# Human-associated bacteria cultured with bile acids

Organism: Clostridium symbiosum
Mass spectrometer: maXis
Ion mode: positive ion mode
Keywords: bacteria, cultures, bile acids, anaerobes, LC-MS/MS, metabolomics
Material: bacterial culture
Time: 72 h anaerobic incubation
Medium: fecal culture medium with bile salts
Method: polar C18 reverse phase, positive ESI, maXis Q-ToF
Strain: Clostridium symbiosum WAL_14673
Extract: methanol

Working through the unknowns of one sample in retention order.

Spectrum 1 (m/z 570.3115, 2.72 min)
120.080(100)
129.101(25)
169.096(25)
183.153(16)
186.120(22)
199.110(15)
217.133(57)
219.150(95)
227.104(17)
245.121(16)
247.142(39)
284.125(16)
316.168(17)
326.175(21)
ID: Small ions: 120.080 C8H10N+. Often a marker: 120.080 (phenylalanine immonium); isomers are possible.

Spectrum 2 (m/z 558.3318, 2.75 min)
86.096(19) (C5H12N+)
98.059(13) (C5H8NO+)
120.083(12)
159.090(14)
171.149(26) (C9H19N2O+)
182.120(13)
183.150(13) (C10H19N2O+)
195.117(14) (C15H15+)
214.120(11)
263.138(100)
264.139(20)
360.193(82)
361.202(16) (C21H29O5+ (loss of C8H15N5O))
514.221(13)
ID: C29H44N5O6+; most likely C29H43N5O6 as [M+H]+. No structure assigned. This scan alone may not settle the call. Estimated probability 0.84.
Chance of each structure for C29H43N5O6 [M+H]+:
- CC(C)C(N)C(=O)NC(C(=O)N1CCCC1C(=O)N1CCCC1C(=O)NC(Cc1ccccc1)C(=O)O)C(C)C: 36%
- something else: 64%

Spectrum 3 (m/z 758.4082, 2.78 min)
169.099(5)
199.109(9)
217.131(17)
227.102(38) (C10H15N2O4+)
228.103(7)
245.128(11) (C14H17N2O2+)
268.169(9) (C18H22NO+)
326.170(6)
344.182(100)
345.186(15)
471.226(5) (C24H31N4O6+)
491.254(5) (C29H35N2O5+)
588.301(22)
589.304(7)
ID: C37H56N7O10+; most likely C37H55N7O10 as [M+H]+. No structure assigned. Class: Carboxylic acids and derivatives. Estimated probability 0.86.
Chance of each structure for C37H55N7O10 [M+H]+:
- CC(NC(=O)C(N)C(C)C)C(=O)N1CCCC1C(=O)NC(Cc1ccccc1)C(=O)N1CCCC1C(=O)NC(CCC(=O)O)C(=O)NC(C(=O)O)C(C)C (in silico): 22%
- something else: 78%

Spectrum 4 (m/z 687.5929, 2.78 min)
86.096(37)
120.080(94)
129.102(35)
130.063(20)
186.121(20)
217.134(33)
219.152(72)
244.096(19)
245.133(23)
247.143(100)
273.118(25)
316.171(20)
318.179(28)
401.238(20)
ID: Small ions: 120.080 C8H10N+, 86.096 C5H12N+. Often a marker: 120.080 (phenylalanine immonium), 86.096 (leucine or isoleucine immonium); isomers are possible.

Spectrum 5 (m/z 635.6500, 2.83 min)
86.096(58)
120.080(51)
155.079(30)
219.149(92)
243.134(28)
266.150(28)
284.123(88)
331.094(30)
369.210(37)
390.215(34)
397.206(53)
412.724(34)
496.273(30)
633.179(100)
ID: Small ions: 120.080 C8H10N+, 86.096 C5H12N+. Often a marker: 120.080 (phenylalanine immonium), 86.096 (leucine or isoleucine immonium); isomers are possible.

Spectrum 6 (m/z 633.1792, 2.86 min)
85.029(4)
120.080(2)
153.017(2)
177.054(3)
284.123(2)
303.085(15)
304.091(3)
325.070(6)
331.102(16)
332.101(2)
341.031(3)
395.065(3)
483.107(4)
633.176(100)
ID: Small ions: 120.080 C8H10N+, 85.029 C4H5O2+. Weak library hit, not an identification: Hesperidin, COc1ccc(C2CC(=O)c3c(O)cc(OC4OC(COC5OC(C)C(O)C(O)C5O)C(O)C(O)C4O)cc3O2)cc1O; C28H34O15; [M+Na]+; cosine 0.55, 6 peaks.

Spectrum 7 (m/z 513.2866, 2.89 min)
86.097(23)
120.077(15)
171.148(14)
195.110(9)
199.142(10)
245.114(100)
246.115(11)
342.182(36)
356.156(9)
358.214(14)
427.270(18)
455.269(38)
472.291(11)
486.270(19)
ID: Small ions: 86.097 C5H12N+. Often a marker: 86.097 (leucine or isoleucine immonium); isomers are possible.

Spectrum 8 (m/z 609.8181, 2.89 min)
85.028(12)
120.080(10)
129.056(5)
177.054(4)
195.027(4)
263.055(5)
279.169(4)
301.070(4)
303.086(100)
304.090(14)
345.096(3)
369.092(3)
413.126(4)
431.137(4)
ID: Small ions: 120.080 C8H10N+, 85.028 C4H5O2+.

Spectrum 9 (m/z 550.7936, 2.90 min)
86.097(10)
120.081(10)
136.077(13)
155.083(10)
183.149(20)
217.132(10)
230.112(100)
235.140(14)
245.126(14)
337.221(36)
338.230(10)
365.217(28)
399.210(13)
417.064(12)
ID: Small ions: 120.081 C8H10N+, 86.097 C5H12N+.

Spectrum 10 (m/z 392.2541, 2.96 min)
86.097(42) (C5H12N+)
120.081(100) (C8H10N+)
121.081(4)
233.164(18) (C14H21N2O+ (loss of C7H13NO3))
245.183(8)
ID: [M+H]+ of C21H33N3O4; a weak lead is Phe-Ile-Leu, CCC(C)C(NC(=O)C(N)Cc1ccccc1)C(=O)NC(CC(C)C)C(=O)O or something close to it. Class: Polypeptides. Estimated probability 0.52.

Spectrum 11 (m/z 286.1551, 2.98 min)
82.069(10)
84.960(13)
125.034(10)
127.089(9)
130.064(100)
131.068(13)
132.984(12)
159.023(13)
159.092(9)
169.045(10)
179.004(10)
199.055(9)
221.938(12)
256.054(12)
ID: Ion formula C16H20N3O2+; adduct and structure open. This scan alone may not settle the call.

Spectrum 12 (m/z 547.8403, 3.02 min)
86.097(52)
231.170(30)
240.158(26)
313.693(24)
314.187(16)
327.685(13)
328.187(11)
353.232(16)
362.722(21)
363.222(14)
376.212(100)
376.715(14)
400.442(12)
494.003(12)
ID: Small ions: 86.097 C5H12N+. Often a marker: 86.097 (leucine or isoleucine immonium); isomers are possible.

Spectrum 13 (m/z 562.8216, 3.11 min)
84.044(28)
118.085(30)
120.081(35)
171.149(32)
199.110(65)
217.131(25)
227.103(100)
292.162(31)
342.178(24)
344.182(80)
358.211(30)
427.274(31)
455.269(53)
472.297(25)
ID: Small ions: 120.081 C8H10N+, 84.044 C4H6NO+. Often a marker: 120.081 (phenylalanine immonium), 84.044 (glutamate or glutamine fragment); isomers are possible.

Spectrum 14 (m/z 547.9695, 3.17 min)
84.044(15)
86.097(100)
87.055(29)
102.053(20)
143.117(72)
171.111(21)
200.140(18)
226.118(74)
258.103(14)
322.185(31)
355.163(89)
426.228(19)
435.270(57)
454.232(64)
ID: Small ions: 87.055 C3H7N2O+, 86.097 C5H12N+, 84.044 C4H6NO+. Often a marker: 86.097 (leucine or isoleucine immonium), 84.044 (glutamate or glutamine fragment); isomers are possible.

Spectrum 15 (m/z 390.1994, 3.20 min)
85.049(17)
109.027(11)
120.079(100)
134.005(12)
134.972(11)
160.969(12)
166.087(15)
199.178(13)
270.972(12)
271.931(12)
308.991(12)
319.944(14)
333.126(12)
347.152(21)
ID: Small ions: 166.087 C9H12NO2+.

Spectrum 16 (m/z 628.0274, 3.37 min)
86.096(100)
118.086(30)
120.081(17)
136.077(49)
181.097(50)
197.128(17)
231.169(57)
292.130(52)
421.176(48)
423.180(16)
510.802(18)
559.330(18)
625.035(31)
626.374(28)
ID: Small ions: 120.081 C8H10N+, 118.086 C5H12NO2+, 86.096 C5H12N+. Often a marker: 120.081 (phenylalanine immonium), 86.096 (leucine or isoleucine immonium); isomers are possible.

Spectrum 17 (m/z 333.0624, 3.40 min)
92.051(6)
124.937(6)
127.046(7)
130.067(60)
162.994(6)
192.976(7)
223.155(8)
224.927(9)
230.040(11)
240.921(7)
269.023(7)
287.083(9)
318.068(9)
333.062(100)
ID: Ion formula C12H14N4NaO4S+; adduct and structure open. This ion alone may not settle the call.

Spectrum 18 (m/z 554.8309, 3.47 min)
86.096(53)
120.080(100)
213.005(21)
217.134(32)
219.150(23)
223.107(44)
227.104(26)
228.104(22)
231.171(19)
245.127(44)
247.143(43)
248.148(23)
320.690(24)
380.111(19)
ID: Small ions: 120.080 C8H10N+, 86.096 C5H12N+. Often a marker: 120.080 (phenylalanine immonium), 86.096 (leucine or isoleucine immonium); isomers are possible.

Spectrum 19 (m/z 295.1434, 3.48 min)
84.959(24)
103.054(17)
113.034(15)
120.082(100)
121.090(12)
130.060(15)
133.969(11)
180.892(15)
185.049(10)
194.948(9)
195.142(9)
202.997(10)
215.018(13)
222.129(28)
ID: Ion formula probably C18H19N2O2+. This scan alone may not settle the call.

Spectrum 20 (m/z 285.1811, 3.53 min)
77.022(11) (C2H5O3+)
84.045(22) (C4H6NO+)
85.048(11)
86.096(100) (C5H12N+ (loss of C9H13NO4))
132.102(53) (C6H14NO2+ (loss of C8H11NO2))
138.018(10) (C6H4NO3+ (loss of C8H21NO))
141.067(17)
146.060(8) (C9H8NO+ (loss of C5H17NO3))
149.011(8)
169.912(9)
181.101(9)
197.128(40) (C10H17N2O2+ (loss of C4H8O2))
215.855(8)
247.010(9)
ID: Ion formula probably C14H25N2O4+. Class: Carboxylic acids and derivatives. Estimated probability 0.55.

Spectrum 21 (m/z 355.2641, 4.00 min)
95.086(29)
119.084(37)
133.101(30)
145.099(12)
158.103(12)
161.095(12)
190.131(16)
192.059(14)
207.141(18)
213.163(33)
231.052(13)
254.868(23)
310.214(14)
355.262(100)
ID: Ion formula probably C24H35O2+. Much of the strong signal is not assigned to this ion.

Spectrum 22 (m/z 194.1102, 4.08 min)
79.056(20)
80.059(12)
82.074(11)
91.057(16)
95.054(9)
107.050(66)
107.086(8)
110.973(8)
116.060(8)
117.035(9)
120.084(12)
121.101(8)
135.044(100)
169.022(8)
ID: No confident match or formula.

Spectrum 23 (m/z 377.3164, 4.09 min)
83.086(11) (C6H11+)
100.111(51) (C6H14N+)
101.117(9)
117.138(35) (C6H17N2+)
163.111(30)
202.858(6)
219.175(21) (C15H23O+ (loss of C8H18N2O))
220.176(9)
248.166(17)
265.191(22) (C15H25N2O2+ (loss of C8H16))
321.253(100) (C19H33N2O2+ (loss of C4H8))
322.257(23)
331.210(11)
377.316(58) (C23H41N2O2+ precursor)
ID: Ion formula C23H41N2O2+; adduct and structure open. This scan alone may not settle the call. Estimated probability 0.94.
Chance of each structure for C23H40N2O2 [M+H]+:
- CC(C)(C)c1cc(CCC(=O)NCCCCCCN)cc(C(C)(C)C)c1O: 17%
- CCCCCC(N)NC(=O)CCc1cc(C(C)(C)C)c(O)c(C(C)(C)C)c1: 3%
- something else: 80%

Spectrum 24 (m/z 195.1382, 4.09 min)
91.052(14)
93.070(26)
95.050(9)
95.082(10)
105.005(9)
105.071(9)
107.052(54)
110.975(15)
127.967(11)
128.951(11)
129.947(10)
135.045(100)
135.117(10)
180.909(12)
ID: Ion formula C12H19O2+; adduct and structure open. Much of the strong signal is not assigned to this ion.

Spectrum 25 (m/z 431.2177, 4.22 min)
79.053(6) (C6H7+)
99.987(7)
106.066(17) (C7H8N+)
121.103(7)
150.054(100) (C8H8NO2+)
151.057(8)
204.963(6)
219.991(6)
280.819(7)
286.012(7)
287.095(7)
310.801(6)
318.955(13)
344.997(6)
ID: Ion formula probably C23H31N2O6+. Estimated probability 0.80.

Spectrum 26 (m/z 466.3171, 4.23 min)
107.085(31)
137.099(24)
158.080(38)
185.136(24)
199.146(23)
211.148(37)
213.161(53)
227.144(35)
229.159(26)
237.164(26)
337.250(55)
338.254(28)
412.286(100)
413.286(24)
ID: Ion formula C26H44NO6+; adduct and structure open.

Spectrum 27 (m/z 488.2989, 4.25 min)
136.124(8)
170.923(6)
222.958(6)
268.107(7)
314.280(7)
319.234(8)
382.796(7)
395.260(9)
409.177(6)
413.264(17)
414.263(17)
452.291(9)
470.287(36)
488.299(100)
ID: [M+Na]+ of C26H43NO6; a weak lead is glycocholic acid, CC(CCC(=O)NCC(=O)O)C1CCC2C3C(O)CC4CC(O)CCC4(C)C3CC(O)C12C or something close to it.

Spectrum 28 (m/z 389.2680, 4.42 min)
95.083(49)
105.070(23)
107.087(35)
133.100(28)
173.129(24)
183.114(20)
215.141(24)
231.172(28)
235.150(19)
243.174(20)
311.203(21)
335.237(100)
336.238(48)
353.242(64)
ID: C24H37O4+; most likely C24H36O4 as [M+H]+. No structure assigned.

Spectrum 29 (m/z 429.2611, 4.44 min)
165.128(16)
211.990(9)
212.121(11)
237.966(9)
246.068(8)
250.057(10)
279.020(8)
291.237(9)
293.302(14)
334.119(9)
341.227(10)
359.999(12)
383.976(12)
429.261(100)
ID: Ion formula probably C24H38NaO5+. This scan alone may not settle the call.
